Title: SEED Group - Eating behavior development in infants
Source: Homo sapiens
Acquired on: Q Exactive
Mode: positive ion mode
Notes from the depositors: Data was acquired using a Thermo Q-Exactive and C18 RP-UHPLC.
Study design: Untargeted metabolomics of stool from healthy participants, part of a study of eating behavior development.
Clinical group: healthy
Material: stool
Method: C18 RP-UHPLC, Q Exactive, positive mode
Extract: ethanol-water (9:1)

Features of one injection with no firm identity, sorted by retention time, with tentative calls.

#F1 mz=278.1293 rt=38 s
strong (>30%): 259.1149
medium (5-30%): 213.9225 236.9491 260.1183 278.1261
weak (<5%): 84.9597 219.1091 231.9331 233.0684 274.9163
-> Ion formula probably C12H21N3NaOS+. Another ion of the same compound would help confirm this. Some main peaks are unassigned, so the spectrum may be mixed.

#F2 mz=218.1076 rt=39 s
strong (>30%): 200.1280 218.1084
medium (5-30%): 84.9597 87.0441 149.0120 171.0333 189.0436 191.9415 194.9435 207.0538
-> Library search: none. No formula scored well.

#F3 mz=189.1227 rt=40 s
strong (>30%): 84.9597 86.0964 [C5H12N+] 132.1018 [C6H14NO2+] 143.1178 [C7H15N2O+]
medium (5-30%): 56.9652 75.0555 [C2H7N2O+] 121.9658 161.9579 175.9552 184.9611
-> Ion C8H17N2O3+, likely [M+H]+ of C8H16N2O3; structure open. Class: Carboxylic acids and derivatives. This scan alone may not settle the call.
Ranked candidates for C8H16N2O3 [M+H]+: Gly-Leu, CC(C)CC(NC(=O)CN)C(=O)O 0.09; Gly-Ile, CCC(C)C(NC(=O)CN)C(=O)O 0.06; H-Gly-NLE-OH, CCCCC(NC(=O)CN)C(=O)O 0.04; not listed 0.81
